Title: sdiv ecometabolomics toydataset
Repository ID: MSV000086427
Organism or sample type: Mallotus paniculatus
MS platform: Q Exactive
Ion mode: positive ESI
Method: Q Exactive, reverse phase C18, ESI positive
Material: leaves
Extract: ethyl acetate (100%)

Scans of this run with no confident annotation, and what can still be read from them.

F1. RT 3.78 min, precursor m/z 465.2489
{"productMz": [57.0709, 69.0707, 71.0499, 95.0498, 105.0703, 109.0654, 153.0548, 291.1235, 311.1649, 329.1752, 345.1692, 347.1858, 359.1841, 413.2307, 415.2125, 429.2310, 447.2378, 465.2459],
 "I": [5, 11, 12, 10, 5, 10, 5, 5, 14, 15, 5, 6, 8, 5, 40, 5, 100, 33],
 "annotation": ["C4H9+", "C5H9+", "C4H7O+", "C6H7O+", "C8H9+", "C7H9O+", "C8H9O3+", "C16H19O5+", "", "C20H25O4+", "C20H25O5+", "C20H27O5+", "C21H27O5+", "", "C24H31O6+ (CH6O2 lost)", "", "C25H35O7+ (H2O lost)", "C25H37O8+ precursor"]}
-> Best ion formula, uncertain: C25H37O8+. (p = 0.81)

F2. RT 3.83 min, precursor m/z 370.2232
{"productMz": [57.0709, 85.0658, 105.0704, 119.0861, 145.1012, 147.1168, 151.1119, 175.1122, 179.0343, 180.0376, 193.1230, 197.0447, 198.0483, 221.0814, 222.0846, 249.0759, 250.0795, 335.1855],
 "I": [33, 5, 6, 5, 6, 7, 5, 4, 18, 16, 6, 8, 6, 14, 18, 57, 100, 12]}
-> Ion formula C19H32NO6+; adduct and structure open. A better scan would help confirm this. Much of the strong signal is not assigned to this ion.

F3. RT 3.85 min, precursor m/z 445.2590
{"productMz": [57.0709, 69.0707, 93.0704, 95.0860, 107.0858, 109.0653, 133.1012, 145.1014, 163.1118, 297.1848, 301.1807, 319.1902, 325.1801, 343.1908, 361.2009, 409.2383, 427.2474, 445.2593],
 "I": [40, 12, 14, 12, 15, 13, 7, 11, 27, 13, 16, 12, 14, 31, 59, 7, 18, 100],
 "annotation": ["C4H9+", "C5H9+", "C7H9+", "C7H11+", "C8H11+", "C7H9O+", "C10H13+", "C11H13+", "C11H15O+", "C20H25O2+", "C19H25O3+", "C19H27O4+", "C21H25O3+", "C21H27O4+", "C21H29O5+ (C5H8O lost)", "C26H33O4+ (2 H2O lost)", "C26H35O5+ (H2O lost)", "C26H37O6+ precursor"]}
-> C26H37O6+; most likely C26H36O6 as [M+H]+. No structure assigned. (p = 0.80).
Ranked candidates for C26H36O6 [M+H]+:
  CCCCC(=O)OCC(=O)C1(O)CCC2C3CCC4=CC(=O)CCC4(C)C3C(=O)CC21C: 0.33
  CC(C)(C)C(=O)OCC(=O)C1(O)CCC2C3CCC4=CC(=O)CCC4(C)C3C(=O)CC21C: 0.08
  other: 0.59

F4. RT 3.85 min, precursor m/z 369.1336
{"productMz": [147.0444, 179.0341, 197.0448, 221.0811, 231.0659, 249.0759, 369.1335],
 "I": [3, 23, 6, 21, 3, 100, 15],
 "annotation": ["", "C9H7O4+", "C9H9O5+", "C12H13O4+", "", "C13H13O5+", "C21H21O6+ precursor"]}
-> C21H21O6+; most likely C21H20O6 as [M+H]+. No structure assigned. (p = 0.82)

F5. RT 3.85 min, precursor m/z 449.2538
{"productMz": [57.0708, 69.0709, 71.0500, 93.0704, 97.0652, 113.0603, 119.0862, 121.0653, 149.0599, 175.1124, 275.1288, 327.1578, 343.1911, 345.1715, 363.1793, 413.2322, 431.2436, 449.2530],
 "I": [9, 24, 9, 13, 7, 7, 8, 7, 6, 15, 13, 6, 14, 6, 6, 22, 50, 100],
 "annotation": ["C4H9+", "C5H9+", "C4H7O+", "C7H9+", "C6H9O+", "C6H9O2+", "C9H11+", "C8H9O+", "C9H9O2+", "C12H15O+", "C16H19O4+", "", "C21H27O4+", "C20H25O5+", "C20H27O6+ (C5H10O lost)", "C25H33O5+ (2 H2O lost)", "C25H35O6+ (H2O lost)", "C25H37O7+ precursor"]}
-> C25H37O7+; most likely C25H36O7 as [M+H]+. No structure assigned. (p = 0.72)

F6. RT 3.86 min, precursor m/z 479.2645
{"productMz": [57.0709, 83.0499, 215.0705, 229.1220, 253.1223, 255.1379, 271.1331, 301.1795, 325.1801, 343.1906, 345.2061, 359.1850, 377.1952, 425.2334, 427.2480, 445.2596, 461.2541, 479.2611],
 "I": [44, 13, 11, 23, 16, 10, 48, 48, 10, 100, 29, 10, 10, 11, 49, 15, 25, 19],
 "annotation": ["C4H9+", "C5H7O+", "C13H11O3+", "C15H17O2+", "C17H17O2+", "C17H19O2+", "C17H19O3+", "C19H25O3+", "", "C21H27O4+", "C21H29O4+", "C21H27O5+", "C21H29O6+", "C26H33O5+ (3 H2O lost)", "", "", "C26H37O7+ (H2O lost)", "C26H39O8+ precursor"]}
-> Best ion formula, uncertain: C26H39O8+. (p = 0.66)

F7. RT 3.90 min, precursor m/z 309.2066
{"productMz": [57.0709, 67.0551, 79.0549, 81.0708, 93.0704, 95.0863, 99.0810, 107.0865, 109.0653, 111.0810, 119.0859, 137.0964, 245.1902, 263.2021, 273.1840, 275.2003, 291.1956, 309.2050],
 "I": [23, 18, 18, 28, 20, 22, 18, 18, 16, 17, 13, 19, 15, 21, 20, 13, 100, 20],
 "annotation": ["C4H9+", "C5H7+", "C6H7+", "C6H9+", "C7H9+", "C7H11+", "C6H11O+", "C8H11+", "C7H9O+", "C7H11O+", "C9H11+", "C9H13O+", "C17H25O+ (CH2O2 + H2O lost)", "C17H27O2+ (CH2O2 lost)", "C18H25O2+ (2 H2O lost)", "", "C18H27O3+ (H2O lost)", "C18H29O4+ precursor"]}
-> A weak lead: FA 18:4;O2, C18H28O4, [M+H]+. (p = 0.56)

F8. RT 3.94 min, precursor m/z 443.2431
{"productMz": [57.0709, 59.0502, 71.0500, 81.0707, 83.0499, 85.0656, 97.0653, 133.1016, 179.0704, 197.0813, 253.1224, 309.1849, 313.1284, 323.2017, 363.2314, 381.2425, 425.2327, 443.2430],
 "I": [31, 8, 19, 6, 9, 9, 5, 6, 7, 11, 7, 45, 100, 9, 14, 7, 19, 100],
 "annotation": ["C4H9+", "C3H7O+", "C4H7O+", "C6H9+", "C5H7O+", "C5H9O+", "C6H9O+", "C10H13+", "C10H11O3+", "C10H13O4+", "C17H17O2+", "C21H25O2+", "", "C22H27O2+", "C25H31O2+ (CH4O4 lost)", "C25H33O3+ (CH2O3 lost)", "C26H33O5+ (H2O lost)", "C26H35O6+ precursor"]}
-> Best ion formula, uncertain: C26H35O6+. (p = 0.63)

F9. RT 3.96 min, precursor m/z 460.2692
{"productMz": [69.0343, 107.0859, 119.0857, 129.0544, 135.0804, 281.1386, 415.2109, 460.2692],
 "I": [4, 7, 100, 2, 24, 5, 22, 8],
 "annotation": ["C4H5O+", "C8H11+", "C9H11+", "", "C9H11O+", "C15H21O5+", "C24H31O6+ (C2H7N lost)", "C26H38NO6+ precursor"]}
-> Best ion formula, uncertain: C26H38NO6+. A better scan would help confirm this. (p = 0.72)

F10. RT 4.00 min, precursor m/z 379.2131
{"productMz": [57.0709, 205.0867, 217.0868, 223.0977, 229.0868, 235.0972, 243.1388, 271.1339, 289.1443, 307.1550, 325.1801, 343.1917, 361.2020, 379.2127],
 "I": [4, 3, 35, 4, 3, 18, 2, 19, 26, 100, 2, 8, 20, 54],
 "annotation": ["", "", "C13H13O3+", "", "", "C13H15O4+", "", "", "C17H21O4+ (C4H10O2 lost)", "C17H23O5+ (C4H8O lost)", "", "C21H27O4+ (2 H2O lost)", "C21H29O5+ (H2O lost)", "C21H31O6+ precursor"]}
-> C21H31O6+; most likely C21H30O6 as [M+H]+. No structure assigned. (p = 0.75)

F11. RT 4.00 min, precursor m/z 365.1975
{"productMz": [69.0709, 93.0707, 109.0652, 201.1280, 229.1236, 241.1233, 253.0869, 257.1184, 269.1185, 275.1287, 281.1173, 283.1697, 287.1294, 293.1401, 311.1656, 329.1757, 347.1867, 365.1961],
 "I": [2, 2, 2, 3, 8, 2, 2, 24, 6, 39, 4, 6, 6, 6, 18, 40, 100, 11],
 "annotation": ["", "", "", "", "C15H17O2+", "", "", "", "C17H17O3+ (C3H12O3 lost)", "C16H19O4+ (C4H10O2 lost)", "C18H17O3+ (C2H12O3 lost)", "C19H23O2+ (CH6O4 lost)", "C17H19O4+ (C3H10O2 lost)", "C16H21O5+ (C4H8O lost)", "C20H23O3+ (3 H2O lost)", "C20H25O4+ (2 H2O lost)", "C20H27O5+ (H2O lost)", "C20H29O6+ precursor"]}
-> C20H29O6+; most likely C20H28O6 as [M+H]+. No structure assigned. (p = 0.89)

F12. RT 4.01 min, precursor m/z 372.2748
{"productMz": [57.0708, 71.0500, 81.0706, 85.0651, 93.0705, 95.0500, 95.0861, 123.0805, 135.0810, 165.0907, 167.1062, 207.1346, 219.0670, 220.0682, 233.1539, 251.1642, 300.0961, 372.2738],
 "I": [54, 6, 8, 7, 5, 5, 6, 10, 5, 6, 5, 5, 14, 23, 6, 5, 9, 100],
 "annotation": ["C4H9+", "C4H7O+", "C6H9+", "C5H9O+", "C7H9+", "C6H7O+", "C7H11+", "C8H11O+", "C9H11O+", "C10H13O2+", "C10H15O2+", "", "", "", "", "", "", "C20H38NO5+ precursor"]}
-> Best ion formula, uncertain: C20H38NO5+. (p = 0.69)

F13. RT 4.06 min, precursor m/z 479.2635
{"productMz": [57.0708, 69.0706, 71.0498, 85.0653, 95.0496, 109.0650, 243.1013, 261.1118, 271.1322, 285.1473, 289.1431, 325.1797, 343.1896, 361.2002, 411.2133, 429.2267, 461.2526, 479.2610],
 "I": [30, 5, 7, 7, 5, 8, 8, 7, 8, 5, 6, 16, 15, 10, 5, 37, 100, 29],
 "annotation": ["C4H9+", "C5H9+", "C4H7O+", "C5H9O+", "C6H7O+", "C7H9O+", "C15H15O3+", "C15H17O4+", "C17H19O3+", "", "C17H21O4+", "", "C21H27O4+", "C21H29O5+", "", "C25H33O6+ (CH6O2 lost)", "C26H37O7+ (H2O lost)", "C26H39O8+ precursor"]}
-> Best ion formula, uncertain: C26H39O8+. (p = 0.83)

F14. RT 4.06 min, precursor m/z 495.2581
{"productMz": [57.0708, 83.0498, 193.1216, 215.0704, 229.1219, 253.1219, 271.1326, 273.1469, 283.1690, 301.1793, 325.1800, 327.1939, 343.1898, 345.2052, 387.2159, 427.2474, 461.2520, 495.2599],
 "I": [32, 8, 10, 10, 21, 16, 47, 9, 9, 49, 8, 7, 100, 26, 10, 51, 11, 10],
 "annotation": ["C4H9+", "C5H7O+", "C12H17O2+", "C13H11O3+", "C15H17O2+", "C17H17O2+", "C17H19O3+", "", "C19H23O2+", "C19H25O3+", "", "", "C21H27O4+", "C21H29O4+", "C23H31O5+", "", "", "C26H39O9+ precursor"]}
-> Best ion formula, uncertain: C26H39O9+. Another ion of the same compound would help confirm this. (p = 0.79)

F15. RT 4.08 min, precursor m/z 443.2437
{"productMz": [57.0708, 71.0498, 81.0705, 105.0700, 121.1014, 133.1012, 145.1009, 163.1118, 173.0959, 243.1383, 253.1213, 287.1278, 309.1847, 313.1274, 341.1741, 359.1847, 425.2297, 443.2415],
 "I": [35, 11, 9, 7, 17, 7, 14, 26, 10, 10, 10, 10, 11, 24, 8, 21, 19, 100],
 "annotation": ["C4H9+", "C4H7O+", "C6H9+", "C8H9+", "C9H13+", "C10H13+", "C11H13+", "C11H15O+", "C12H13O+", "C16H19O2+", "", "C17H19O4+", "C21H25O2+", "", "C21H25O4+", "C21H27O5+ (C5H8O lost)", "", "C26H35O6+ precursor"]}
-> Best ion formula, uncertain: C26H35O6+. (p = 0.61)

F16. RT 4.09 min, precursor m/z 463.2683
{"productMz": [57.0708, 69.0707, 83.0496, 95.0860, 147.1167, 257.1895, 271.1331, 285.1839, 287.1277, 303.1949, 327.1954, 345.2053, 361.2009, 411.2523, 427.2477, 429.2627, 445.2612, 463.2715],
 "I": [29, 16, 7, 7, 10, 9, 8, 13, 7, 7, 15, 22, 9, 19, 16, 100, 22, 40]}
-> Best ion formula, uncertain: C26H39O7+.

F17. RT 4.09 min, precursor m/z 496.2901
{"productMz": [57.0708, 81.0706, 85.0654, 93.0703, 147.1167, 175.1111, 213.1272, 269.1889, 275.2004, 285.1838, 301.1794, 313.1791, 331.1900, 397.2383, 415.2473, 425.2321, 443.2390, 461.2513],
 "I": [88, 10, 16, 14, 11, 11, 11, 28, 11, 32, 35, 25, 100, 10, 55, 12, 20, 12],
 "annotation": ["C4H9+", "C6H9+", "C5H9O+", "C7H9+", "C11H15+", "", "C15H17O+", "", "C18H27O2+", "", "C19H25O3+", "", "C20H27O4+", "C25H33O4+ (CH9NO4 lost)", "C25H35O5+ (CH7NO3 lost)", "C26H33O5+ (H9NO3 lost)", "", ""]}
-> C26H42NO8+; most likely C26H38O8 as [M+NH4]+. No structure assigned. A better scan would help confirm this. (p = 0.90)

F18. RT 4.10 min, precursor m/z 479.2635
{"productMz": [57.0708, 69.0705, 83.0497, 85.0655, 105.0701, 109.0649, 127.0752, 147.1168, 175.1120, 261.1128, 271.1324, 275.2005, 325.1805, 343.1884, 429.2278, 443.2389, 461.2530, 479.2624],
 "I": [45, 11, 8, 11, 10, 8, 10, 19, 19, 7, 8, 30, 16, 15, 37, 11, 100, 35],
 "annotation": ["C4H9+", "C5H9+", "C5H7O+", "C5H9O+", "C8H9+", "C7H9O+", "C7H11O2+", "C11H15+", "C12H15O+", "C15H17O4+", "C17H19O3+", "C18H27O2+", "", "", "C25H33O6+ (CH6O2 lost)", "", "C26H37O7+ (H2O lost)", "C26H39O8+ precursor"]}
-> Best ion formula, uncertain: C26H39O8+. (p = 0.83)

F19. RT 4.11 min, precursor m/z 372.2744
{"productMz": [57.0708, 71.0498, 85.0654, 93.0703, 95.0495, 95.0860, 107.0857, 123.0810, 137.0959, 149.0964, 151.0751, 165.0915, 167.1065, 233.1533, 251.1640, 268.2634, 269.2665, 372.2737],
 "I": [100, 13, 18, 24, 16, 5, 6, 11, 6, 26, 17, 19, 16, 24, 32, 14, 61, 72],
 "annotation": ["C4H9+", "C4H7O+", "C5H9O+", "C7H9+", "C6H7O+", "C7H11+", "C8H11+", "C8H11O+", "C9H13O+", "C10H13O+", "C9H11O2+", "C10H13O2+", "C10H15O2+", "", "", "C17H34NO+", "", "C20H38NO5+ precursor"]}
-> Best ion formula, uncertain: C20H38NO5+. (p = 0.82)

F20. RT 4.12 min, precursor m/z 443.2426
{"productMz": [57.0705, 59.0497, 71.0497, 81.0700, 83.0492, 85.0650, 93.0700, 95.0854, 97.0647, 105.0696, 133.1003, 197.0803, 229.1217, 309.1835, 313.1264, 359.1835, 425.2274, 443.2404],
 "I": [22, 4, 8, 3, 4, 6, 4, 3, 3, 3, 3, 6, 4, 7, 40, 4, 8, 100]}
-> Low-mass fragments fit 105.0696 C8H9+, 95.0854 C7H11+, 93.0700 C7H9+, 81.0700 C6H9+, 71.0497 C4H7O+, 59.0497 C3H7O+, 57.0705 C4H9+. Formula: undetermined. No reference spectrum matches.

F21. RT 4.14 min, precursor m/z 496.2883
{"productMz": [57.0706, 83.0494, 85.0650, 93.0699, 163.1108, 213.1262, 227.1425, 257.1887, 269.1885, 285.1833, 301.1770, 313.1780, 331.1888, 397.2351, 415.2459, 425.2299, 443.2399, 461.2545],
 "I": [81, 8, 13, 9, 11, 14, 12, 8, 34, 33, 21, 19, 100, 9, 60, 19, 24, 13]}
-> Ion formula C26H42NO8+; adduct and structure open. A better scan would help confirm this.

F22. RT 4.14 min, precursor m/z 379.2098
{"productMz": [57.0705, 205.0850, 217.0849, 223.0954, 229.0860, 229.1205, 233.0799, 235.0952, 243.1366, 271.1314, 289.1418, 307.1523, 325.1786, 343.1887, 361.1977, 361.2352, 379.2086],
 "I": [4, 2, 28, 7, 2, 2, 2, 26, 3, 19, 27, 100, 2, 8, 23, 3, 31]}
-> Candidate ion formulas, none certain: C19H32NaO6+, score 0.22. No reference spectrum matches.

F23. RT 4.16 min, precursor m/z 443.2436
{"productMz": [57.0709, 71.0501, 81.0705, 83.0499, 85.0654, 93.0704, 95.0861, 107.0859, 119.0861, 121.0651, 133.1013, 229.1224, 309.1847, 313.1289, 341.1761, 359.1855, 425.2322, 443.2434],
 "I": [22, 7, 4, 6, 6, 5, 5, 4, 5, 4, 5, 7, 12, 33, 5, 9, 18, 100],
 "annotation": ["C4H9+", "C4H7O+", "C6H9+", "C5H7O+", "C5H9O+", "C7H9+", "C7H11+", "C8H11+", "C9H11+", "C8H9O+", "C10H13+", "C15H17O2+", "C21H25O2+", "", "C21H25O4+", "C21H27O5+ (C5H8O lost)", "C26H33O5+ (H2O lost)", "C26H35O6+ precursor"]}
-> Best ion formula, uncertain: C26H35O6+. (p = 0.63)

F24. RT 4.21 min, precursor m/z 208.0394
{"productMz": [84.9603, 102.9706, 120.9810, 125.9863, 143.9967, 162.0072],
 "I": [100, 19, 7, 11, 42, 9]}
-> Probably not a sample metabolite as such: calcium adduct ion, CaC7H10N3O2+. (p = 0.80)

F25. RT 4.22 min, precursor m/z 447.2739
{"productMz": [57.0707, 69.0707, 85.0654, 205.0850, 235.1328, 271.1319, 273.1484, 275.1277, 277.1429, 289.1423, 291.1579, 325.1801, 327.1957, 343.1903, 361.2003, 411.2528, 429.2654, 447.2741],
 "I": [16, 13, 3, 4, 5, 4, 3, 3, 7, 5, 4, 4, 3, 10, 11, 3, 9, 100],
 "annotation": ["C4H9+", "C5H9+", "C5H9O+", "", "C14H19O3+", "", "C17H21O3+", "C16H19O4+", "C16H21O4+", "", "", "", "C21H27O3+", "C21H27O4+", "C21H29O5+ (C5H10O lost)", "C26H35O4+ (2 H2O lost)", "C26H37O5+ (H2O lost)", "C26H39O6+ precursor"]}
-> Best ion formula, uncertain: C26H39O6+. (p = 0.83)
